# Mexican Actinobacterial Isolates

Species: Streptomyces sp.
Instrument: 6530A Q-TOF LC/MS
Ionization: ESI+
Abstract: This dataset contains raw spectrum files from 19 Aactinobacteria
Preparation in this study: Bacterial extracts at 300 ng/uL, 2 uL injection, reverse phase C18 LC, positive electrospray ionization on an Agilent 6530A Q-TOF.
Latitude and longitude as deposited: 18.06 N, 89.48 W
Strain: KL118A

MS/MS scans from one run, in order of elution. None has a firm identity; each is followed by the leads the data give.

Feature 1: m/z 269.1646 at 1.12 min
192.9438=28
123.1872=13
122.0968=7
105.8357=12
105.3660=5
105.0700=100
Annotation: Tentatively 1,3-Diphenethylurea, O=C(NCCc1ccccc1)NCCc1ccccc1 (C17H20N2O, [M+H]+).
Assigned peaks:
m/z 122.0968 C8H12N+ loss of C9H9NO
m/z 105.0700 C8H9+ loss of C9H12N2O
Structure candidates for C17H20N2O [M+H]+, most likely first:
1,3-Diphenethylurea, O=C(NCCc1ccccc1)NCCc1ccccc1 (0.68)
other (0.32)

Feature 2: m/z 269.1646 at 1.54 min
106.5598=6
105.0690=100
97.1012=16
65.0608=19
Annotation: Likely formula C17H20N2O ([M+H]+, ion C17H21N2O+).
Assigned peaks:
m/z 105.0690 C8H9+ loss of C9H12N2O
m/z 97.1012 C7H13+ loss of C10H8N2O
Structure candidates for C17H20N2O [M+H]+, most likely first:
1,3-Diphenethylurea, O=C(NCCc1ccccc1)NCCc1ccccc1 (0.42)
other (0.58)

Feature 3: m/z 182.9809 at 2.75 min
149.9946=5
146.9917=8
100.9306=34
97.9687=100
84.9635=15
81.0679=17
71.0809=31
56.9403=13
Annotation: Reads as inorganic or metal-containing ion. This scan alone may not settle the call.

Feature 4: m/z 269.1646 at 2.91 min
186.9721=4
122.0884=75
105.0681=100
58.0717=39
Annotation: Tentative composition C17H21N2O+. Some main peaks are unassigned, so the spectrum may be mixed.

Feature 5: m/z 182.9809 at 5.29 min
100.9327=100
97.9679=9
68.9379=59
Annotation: Reads as inorganic or metal-containing ion. This scan alone may not settle the call.

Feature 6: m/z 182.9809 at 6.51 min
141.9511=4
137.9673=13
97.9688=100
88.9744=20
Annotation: Reads as inorganic or metal-containing ion. This scan alone may not settle the call.

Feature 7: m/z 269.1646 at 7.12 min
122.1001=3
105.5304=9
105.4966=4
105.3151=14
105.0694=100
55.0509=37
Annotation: [M+H]+ of C17H20N2O; a weak lead is 1,3-Diphenethylurea, O=C(NCCc1ccccc1)NCCc1ccccc1 or something close to it.
Assigned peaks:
m/z 105.0694 C8H9+ loss of C9H12N2O
Structure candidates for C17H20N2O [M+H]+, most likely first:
1,3-Diphenethylurea, O=C(NCCc1ccccc1)NCCc1ccccc1 (0.46)
other (0.54)

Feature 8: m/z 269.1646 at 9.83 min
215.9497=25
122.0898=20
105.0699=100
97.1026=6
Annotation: Tentative composition C17H21N2O+.
Assigned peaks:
m/z 105.0699 C8H9+ loss of C9H12N2O
m/z 97.1026 C7H13+ loss of C10H8N2O
Structure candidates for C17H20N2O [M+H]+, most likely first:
1,3-Diphenethylurea, O=C(NCCc1ccccc1)NCCc1ccccc1 (0.42)
other (0.58)

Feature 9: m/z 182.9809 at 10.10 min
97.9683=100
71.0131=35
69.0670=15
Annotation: Reads as inorganic or metal-containing ion. This scan alone may not settle the call.

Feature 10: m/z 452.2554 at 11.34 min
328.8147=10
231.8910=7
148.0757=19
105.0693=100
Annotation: Tentative composition C26H34N3O4+.
Assigned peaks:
m/z 148.0757 C9H10NO+
m/z 105.0693 C8H9+

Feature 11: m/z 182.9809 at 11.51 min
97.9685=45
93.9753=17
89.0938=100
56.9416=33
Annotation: Reads as inorganic or metal-containing ion. This scan alone may not settle the call.

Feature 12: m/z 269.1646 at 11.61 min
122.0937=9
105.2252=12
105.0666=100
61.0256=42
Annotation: Tentatively 1,3-Diphenethylurea, O=C(NCCc1ccccc1)NCCc1ccccc1 (C17H20N2O, [M+H]+). Some main peaks are unassigned, so the spectrum may be mixed.

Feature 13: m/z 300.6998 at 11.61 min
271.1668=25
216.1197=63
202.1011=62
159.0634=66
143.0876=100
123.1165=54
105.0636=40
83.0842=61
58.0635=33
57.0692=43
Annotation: Low-mass fragments fit 83.0842 C6H11+, 58.0635 C3H8N+, 57.0692 C4H9+.

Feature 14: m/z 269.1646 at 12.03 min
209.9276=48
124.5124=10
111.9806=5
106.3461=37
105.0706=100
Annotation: Tentative composition C17H21N2O+.
Assigned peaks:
m/z 105.0706 C8H9+ loss of C9H12N2O
Structure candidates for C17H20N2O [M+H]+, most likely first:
1,3-Diphenethylurea, O=C(NCCc1ccccc1)NCCc1ccccc1 (0.42)
other (0.58)

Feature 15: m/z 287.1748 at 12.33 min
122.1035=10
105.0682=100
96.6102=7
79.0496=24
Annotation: Likely formula C17H22N2O2 ([M+H]+, ion C17H23N2O2+).
Assigned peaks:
m/z 105.0682 C8H9+ loss of C9H14N2O2

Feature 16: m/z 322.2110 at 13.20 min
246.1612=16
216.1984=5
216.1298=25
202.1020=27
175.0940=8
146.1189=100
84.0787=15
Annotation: Low-mass fragments fit 146.1189 C7H16NO2+, 84.0787 C5H10N+.

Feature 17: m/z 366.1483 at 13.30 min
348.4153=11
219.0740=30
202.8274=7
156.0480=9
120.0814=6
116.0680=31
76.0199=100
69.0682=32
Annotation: Tentative composition C17H24N3O4S+.
Assigned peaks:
m/z 219.0740 C11H11N2O3+ loss of C6H13NOS
m/z 156.0480 C7H10NOS+
m/z 120.0814 C8H10N+
m/z 69.0682 C5H9+
Structure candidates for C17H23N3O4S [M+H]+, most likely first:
Cys-Phe-Pro, NC(CS)C(=O)NC(Cc1ccccc1)C(=O)N1CCCC1C(=O)O (0.46)
Phe-Cys-Pro, NC(Cc1ccccc1)C(=O)NC(CS)C(=O)N1CCCC1C(=O)O (0.05)
other (0.49)

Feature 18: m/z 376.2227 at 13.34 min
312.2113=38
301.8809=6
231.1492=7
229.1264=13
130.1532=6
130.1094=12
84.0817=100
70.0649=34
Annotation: Low-mass fragments fit 84.0817 C5H10N+, 70.0649 C4H8N+.

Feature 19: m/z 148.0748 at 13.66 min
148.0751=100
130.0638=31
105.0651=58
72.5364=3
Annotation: The ion is C9H10NO+. This scan alone may not settle the call.

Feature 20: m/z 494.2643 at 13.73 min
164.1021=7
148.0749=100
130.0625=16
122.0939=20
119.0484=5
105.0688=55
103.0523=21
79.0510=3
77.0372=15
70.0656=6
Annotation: Tentative composition C28H36N3O5+.
Assigned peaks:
m/z 164.1021 C5H14N3O3+
m/z 148.0749 C9H10NO+
m/z 122.0939 C3H12N3O2+
m/z 119.0484 C8H7O+
m/z 105.0688 C8H9+
m/z 103.0523 C8H7+
m/z 77.0372 C6H5+
m/z 70.0656 C4H8N+

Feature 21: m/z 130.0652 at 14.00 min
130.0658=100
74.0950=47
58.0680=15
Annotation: Tentative composition C9H8N+. Another ion of the same compound would help confirm this.

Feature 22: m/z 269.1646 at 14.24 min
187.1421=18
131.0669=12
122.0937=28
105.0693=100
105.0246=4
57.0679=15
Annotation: Likely 1,3-Diphenethylurea, O=C(NCCc1ccccc1)NCCc1ccccc1 (C17H20N2O, [M+H]+).
Assigned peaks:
m/z 105.0693 C8H9+ (*CCc1ccccc1)
m/z 57.0679 C4H9+
Structure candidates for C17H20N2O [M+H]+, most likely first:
1,3-Diphenethylurea, O=C(NCCc1ccccc1)NCCc1ccccc1 (0.76)
other (0.24)

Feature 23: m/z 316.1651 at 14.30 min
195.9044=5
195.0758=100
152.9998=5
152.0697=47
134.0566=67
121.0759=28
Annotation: Tentative composition C17H22N3O3+.
Assigned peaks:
m/z 195.0758 C9H11N2O3+ loss of C8H11N
m/z 152.0697 C8H10NO2+ loss of C9H12N2O
m/z 134.0566 C3H8N3O3+ loss of C14H14
m/z 121.0759 C7H9N2+ loss of C10H13NO3

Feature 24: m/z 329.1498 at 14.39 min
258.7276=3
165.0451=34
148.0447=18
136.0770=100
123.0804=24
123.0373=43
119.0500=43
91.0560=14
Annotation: [M+H]+ of C18H20N2O4; a weak lead is Tyr-Phe, NC(Cc1ccc(O)cc1)C(=O)NC(Cc1ccccc1)C(=O)O or something close to it.
Assigned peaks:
m/z 136.0770 C8H10NO+ loss of C10H11NO3
m/z 123.0804 C8H11O+
m/z 119.0500 C8H7O+
m/z 91.0560 C7H7+
Structure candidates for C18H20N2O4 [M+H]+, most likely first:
Tyr-Phe, NC(Cc1ccc(O)cc1)C(=O)NC(Cc1ccccc1)C(=O)O (0.69)
NC(Cc1ccccc1O)C(=O)NC(Cc1ccccc1)C(=O)O (in silico) (0.03)
other (0.28)

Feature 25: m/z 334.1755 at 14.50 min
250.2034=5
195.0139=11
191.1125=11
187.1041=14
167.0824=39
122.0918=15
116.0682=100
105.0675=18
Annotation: Tentative composition C17H24N3O4+. This scan alone may not settle the call. Some main peaks are unassigned, so the spectrum may be mixed.

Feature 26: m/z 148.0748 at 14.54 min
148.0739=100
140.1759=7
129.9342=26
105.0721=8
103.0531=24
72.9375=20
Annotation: Tentative composition C9H10NO+.

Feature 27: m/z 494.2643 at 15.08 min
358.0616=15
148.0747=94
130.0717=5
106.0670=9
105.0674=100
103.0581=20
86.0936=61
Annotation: Tentative composition C28H36N3O5+.
Assigned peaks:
m/z 148.0747 C9H10NO+
m/z 105.0674 C3H9N2O2+

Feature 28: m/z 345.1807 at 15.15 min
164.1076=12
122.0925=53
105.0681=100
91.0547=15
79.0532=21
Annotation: Likely formula C19H24N2O4 ([M+H]+, ion C19H25N2O4+).
Assigned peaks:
m/z 164.1076 C10H14NO+ loss of C9H11NO3
m/z 105.0681 C8H9+
m/z 91.0547 C7H7+
m/z 79.0532 C6H7+

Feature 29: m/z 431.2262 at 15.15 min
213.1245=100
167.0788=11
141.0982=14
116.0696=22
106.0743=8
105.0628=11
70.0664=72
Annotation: Low-mass fragments fit 116.0696 C5H10NO2+, 70.0664 C4H8N+.

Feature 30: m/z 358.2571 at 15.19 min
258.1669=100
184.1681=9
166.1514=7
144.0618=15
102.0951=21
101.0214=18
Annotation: Likely formula C19H35NO5 ([M+H]+, ion C19H36NO5+). This scan alone may not settle the call.
Assigned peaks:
m/z 258.1669 C13H24NO4+ loss of C6H12O
m/z 184.1681 C11H22NO+ loss of C8H14O4
m/z 101.0214 C4H5O3+
Structure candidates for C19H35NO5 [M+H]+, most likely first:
CCC(CC)(C(=O)OC)C(=O)OCCN1C(C)(C)CC(O)CC1(C)C (0.33)
other (0.67)

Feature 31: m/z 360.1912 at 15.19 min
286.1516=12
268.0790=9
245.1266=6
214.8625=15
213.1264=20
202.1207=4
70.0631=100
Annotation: Candidate ion formulas, none certain: C19H26N3O4+ (76% of fragment height). Low-mass fragments fit 70.0631 C4H8N+.

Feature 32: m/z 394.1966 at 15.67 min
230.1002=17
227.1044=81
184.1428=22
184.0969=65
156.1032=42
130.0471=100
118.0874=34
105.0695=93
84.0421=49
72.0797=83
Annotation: Low-mass fragments fit 118.0874 C5H12NO2+, 72.0797 C4H10N+.

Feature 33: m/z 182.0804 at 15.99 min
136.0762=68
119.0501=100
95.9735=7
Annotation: Likely formula C9H11NO3 ([M+H]+, ion C9H12NO3+).
Assigned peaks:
m/z 136.0762 C8H10NO+ loss of CH2O2
m/z 119.0501 C8H7O+ loss of CH5NO2
Structure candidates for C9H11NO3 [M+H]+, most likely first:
3-Hydroxyphenylalanine, NC(Cc1cccc(O)c1)C(=O)O (0.30)
Tyrosine, NC(Cc1ccc(O)cc1)C(=O)O (0.05)
o-Tyrosine, NC(Cc1ccccc1O)C(=O)O (0.03)
other (0.62)

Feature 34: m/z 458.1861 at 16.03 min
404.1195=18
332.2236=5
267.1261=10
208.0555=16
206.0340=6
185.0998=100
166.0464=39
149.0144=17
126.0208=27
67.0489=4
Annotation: Candidate ion formulas, none certain: C21H32NO8S+ (86% of fragment height).
